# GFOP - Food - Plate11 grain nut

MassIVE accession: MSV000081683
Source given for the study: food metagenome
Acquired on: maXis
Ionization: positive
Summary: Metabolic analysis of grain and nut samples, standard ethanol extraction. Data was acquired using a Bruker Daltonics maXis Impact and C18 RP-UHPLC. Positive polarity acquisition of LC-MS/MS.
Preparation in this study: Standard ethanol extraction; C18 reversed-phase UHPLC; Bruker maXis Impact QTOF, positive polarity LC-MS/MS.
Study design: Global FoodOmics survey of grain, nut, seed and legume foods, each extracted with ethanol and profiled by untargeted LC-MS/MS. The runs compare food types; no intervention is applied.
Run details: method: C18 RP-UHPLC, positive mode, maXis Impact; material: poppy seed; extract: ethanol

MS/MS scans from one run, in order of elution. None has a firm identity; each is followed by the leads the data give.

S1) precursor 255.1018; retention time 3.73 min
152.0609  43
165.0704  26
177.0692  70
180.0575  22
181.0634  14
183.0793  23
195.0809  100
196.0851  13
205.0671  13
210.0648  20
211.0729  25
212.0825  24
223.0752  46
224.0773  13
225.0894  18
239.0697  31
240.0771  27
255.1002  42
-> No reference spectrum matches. Formula: undetermined. Precursor loses CH4O to 223.0752, C2H4O2 to 195.0809.

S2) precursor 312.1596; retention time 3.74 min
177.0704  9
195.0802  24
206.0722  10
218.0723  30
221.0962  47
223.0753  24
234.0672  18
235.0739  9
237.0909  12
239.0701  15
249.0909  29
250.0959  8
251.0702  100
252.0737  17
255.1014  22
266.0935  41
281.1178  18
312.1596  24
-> Ion formula C19H22NO3+; adduct and structure open.
Peaks:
- 177.0704 C14H9+ (loss of C5H13NO3)
- 195.0802 C14H11O+ (loss of C5H11NO2)
- 218.0723 C16H10O+•
- 221.0962 C16H13O+ (loss of C3H9NO2)
- 223.0753 C15H11O2+ (loss of C4H11NO)
- 234.0672 C16H10O2+•
- 237.0909 C16H13O2+ (loss of C3H9NO)
- 239.0701 C15H11O3+ (loss of C4H11N)
- 249.0909 C17H13O2+ (loss of C2H9NO)
- 255.1014 C16H15O3+ (loss of C3H7N)
- 266.0935 C17H14O3+•
- 281.1178 C18H17O3+ (loss of CH5N)
- 312.1596 C19H22NO3+ (precursor)

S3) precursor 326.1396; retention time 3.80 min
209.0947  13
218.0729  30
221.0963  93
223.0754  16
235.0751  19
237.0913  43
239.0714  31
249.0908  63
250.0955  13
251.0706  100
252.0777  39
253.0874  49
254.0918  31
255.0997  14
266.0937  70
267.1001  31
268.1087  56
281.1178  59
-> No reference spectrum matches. Formula candidates: C19H20NO4+ (score 0.62, explains 66%). If C19H20NO4+: assigned ions: 281.1178 C18H17O3+, 253.0874 C16H13O3+, 251.0706 C16H11O3+, 249.0908 C17H13O2+, 239.0714 C15H11O3+, 237.0913 C16H13O2+, 235.0751 C16H11O2+, 223.0754 C15H11O2+, 221.0963 C16H13O+. Precursor loses CH3NO to 281.1178.
